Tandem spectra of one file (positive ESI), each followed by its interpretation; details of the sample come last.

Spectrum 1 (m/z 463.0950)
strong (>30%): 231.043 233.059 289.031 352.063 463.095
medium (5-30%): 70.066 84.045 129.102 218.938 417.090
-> Neutral losses: CH2O2 to 417.090. Small ions: 129.102 C6H13N2O+, 84.045 C4H6NO+, 70.066 C4H8N+. Often a marker: 84.045 (glutamate or glutamine fragment), 70.066 (proline immonium); isomers are possible. Ranked ion formulas (unconfirmed): C16H23N4O8S2+ (score 0.14, explains 92%). Observed at 3.2 min.

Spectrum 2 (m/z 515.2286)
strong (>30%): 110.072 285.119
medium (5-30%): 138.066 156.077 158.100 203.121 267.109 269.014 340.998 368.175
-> Peaks explained: 203.121 C9H19N2OS+, 158.100 C8H16NS+, 156.077 C6H10N3O2+, 138.066 C6H8N3O+, 110.072 C5H8N3+. Ion C21H35N6O7S+, likely [M+H]+ of C21H34N6O7S; structure open. (p = 0.79). Observed at 2.7 min.

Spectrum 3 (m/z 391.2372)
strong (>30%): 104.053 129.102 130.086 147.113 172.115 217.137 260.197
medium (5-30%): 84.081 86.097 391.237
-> Assigned ions: 217.137 C10H21N2OS+, 147.113 C6H15N2O2+. [M+H]+ of C17H34N4O4S; a weak lead is methionylisoleucyllysine, CCC(C)C(NC(=O)C(N)CCSC)C(=O)NC(CCCCN)C(=O)O or something close to it. Likely class: Polypeptides. (p = 0.51). Observed at 2.9 min.

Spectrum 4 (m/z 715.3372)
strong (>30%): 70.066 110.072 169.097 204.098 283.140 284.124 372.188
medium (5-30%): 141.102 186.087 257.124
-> Small ions: 110.072 C5H8N3+, 70.066 C4H8N+. Often a marker: 110.072 (histidine immonium), 70.066 (proline immonium); isomers are possible. Ranked ion formulas (unconfirmed): C27H51N6O16+ (score 0.09, explains 96%). Observed at 2.7 min.

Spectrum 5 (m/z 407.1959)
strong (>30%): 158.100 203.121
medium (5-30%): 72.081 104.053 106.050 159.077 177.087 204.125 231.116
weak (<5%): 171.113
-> Assigned ions: 203.121 C9H19N2OS+, 158.100 C8H16NS+. Best ion formula, uncertain: C16H31N4O6S+. (p = 0.81). Observed at 2.9 min.
Structure candidates for C16H30N4O6S [M+H]+, most likely first: 0.08 CSCCC(N)C(=O)NC(C(=O)NC(C)C(=O)NC(CO)C(=O)O)C(C)C (in silico); 0.04 CSCCC(N)C(=O)NC(C(=O)NC(C(=O)NCC(=O)O)C(C)O)C(C)C (in silico); 0.88 other

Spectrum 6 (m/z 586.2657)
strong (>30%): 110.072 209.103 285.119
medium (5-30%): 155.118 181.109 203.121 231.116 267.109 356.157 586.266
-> Small ions: 110.072 C5H8N3+. Often a marker: 110.072 (histidine immonium); isomers are possible. Observed at 2.6 min.

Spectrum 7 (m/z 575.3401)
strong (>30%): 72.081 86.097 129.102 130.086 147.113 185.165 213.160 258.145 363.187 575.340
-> Ion C25H47N6O9+, likely [M+H]+ of C25H46N6O9; structure open. (p = 0.75). Observed at 2.8 min.
Structure candidates for C25H46N6O9 [M+H]+, most likely first: 0.18 CCC(C)C(NC(=O)C(NC(=O)C(CCCCN)NC(=O)C(N)CCC(=O)O)C(C)C)C(=O)NC(CO)C(=O)O; 0.09 CC(C)CC(N)C(=O)NC(C(=O)NC(CCCCN)C(=O)NC(C(=O)NC(CC(=O)O)C(=O)O)C(C)C)C(C)O; 0.73 other

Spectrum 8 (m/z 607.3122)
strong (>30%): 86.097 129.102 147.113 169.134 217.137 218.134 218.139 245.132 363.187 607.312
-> Small ions: 147.113 C6H15N2O2+, 129.102 C6H13N2O+, 86.097 C5H12N+. Often a marker: 86.097 (leucine or isoleucine immonium); isomers are possible. Observed at 2.9 min.

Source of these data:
Organism or sample type: Vipera
MS platform: Q Exactive HF
Preparation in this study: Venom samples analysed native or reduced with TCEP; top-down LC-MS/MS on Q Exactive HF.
Study design: Top-down proteomics of venoms from twelve Turkish viper species. Each venom was analysed native and after reduction with TCEP to characterise venom proteoforms including disulfide-bonded ones.
Material: venom
Treatment: native (not reduced)
Project: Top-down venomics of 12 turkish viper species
Keywords: Venom, Top-down proteomics, Top-down venomics
